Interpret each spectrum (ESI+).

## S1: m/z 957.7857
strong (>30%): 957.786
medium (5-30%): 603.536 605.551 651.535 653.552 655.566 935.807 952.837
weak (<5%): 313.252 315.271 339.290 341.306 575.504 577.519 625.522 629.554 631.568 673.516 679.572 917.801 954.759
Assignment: Ion formula probably C61H104NaO6+. What was isolated is the M+2 isotope of that ion. Elutes at 10.6 min.

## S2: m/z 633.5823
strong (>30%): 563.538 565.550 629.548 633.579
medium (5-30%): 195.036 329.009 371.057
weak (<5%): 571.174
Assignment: Ion formula probably C41H77O4+. This scan alone may not settle the call. Elutes at 10.9 min.

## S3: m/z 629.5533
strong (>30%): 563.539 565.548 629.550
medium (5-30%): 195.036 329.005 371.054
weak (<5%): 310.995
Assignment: Ion formula probably C41H73O4+. This scan alone may not settle the call. Much of the strong signal is not assigned to this ion. Elutes at 10.9 min.

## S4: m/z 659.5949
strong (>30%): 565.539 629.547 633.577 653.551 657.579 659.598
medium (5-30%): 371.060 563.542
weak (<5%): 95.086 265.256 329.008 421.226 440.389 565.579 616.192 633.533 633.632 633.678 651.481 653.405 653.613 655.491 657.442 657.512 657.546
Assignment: Likely inorganic or metal-containing ion. Elutes at 10.9 min.

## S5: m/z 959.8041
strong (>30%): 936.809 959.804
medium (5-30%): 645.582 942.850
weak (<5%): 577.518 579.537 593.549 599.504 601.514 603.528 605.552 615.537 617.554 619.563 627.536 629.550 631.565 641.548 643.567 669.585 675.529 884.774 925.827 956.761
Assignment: Ion formula probably C61H108NaO6+. This scan alone may not settle the call. Elutes at 10.8 min.

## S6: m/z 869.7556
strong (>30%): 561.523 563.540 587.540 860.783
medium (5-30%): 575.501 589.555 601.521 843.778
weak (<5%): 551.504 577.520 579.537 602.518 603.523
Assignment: Ion formula probably C56H101O6+. This scan alone may not settle the call. Elutes at 10.7 min.
Fragment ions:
- 601.521: C39H69O4+
- 589.555: C39H73O3+
- 587.540: C39H71O3+
- 579.537: C37H71O4+
- 575.501: C37H67O4+
- 563.540: C37H71O3+
- 561.523: C37H69O3+

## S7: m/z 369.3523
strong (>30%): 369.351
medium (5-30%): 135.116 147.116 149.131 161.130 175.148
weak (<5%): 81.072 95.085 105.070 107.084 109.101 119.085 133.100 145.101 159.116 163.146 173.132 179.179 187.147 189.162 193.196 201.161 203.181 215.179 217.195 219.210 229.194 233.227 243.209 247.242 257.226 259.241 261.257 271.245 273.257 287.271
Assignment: Composition C27H45+; not identified further. This scan alone may not settle the call. Elutes at 10.7 min.

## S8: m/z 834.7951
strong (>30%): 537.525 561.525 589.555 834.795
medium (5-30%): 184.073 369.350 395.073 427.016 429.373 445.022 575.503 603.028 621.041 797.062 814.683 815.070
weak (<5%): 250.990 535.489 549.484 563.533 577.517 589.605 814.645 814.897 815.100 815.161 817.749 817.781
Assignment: Ion formula probably C53H104NO5+. Elutes at 10.8 min.
Fragment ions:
- 834.795: C53H104NO5+ (precursor)
- 589.555: C39H73O3+
- 561.525: C37H69O3+
- 537.525: C35H69O3+
- 429.373: C29H49O2+

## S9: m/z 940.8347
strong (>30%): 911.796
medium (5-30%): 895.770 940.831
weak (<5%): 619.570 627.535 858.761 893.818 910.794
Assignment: Ion formula probably C60H110NO6+. Elutes at 10.7 min.
Fragment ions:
- 940.831: C60H110NO6+ (precursor)
- 911.796: C58H105NO6+•

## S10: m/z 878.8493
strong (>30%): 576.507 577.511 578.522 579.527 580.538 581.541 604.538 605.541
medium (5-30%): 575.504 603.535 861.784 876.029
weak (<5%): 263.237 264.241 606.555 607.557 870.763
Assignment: Ion formula probably C56H112NO5+. This scan alone may not settle the call. Much of the strong signal is not assigned to this ion. Elutes at 10.6 min.

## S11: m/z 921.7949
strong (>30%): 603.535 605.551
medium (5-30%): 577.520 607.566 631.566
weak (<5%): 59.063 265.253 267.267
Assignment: Ion formula probably C58H106NaO6+. Elutes at 10.8 min.
Fragment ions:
- 265.253: C18H33O+

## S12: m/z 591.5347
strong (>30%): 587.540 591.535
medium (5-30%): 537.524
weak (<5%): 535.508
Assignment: Ion formula probably C38H71O4+. Elutes at 10.7 min.

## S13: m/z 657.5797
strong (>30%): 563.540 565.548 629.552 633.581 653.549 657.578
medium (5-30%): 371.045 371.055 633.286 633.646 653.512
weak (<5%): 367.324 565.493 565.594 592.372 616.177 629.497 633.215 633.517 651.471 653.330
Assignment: Likely inorganic or metal-containing ion. Elutes at 10.9 min.

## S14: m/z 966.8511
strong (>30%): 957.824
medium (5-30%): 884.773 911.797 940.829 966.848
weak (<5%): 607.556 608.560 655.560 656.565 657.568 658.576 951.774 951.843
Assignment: Ion formula probably C62H112NO6+. Much of the strong signal is not assigned to this ion. Elutes at 10.7 min.

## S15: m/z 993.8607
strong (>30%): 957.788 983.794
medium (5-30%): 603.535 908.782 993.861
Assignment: Ion formula probably C63H113N2O6+. This ion alone may not settle the call. Much of the strong signal is not assigned to this ion. Elutes at 10.6 min.

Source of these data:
Organism or sample type: Rattus norvegicus
Preparation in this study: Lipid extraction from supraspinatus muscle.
Setting: right shoulder
Material: supraspinatus muscle
Health: rotator cuff tear
Time: 30 days after surgery
Dataset: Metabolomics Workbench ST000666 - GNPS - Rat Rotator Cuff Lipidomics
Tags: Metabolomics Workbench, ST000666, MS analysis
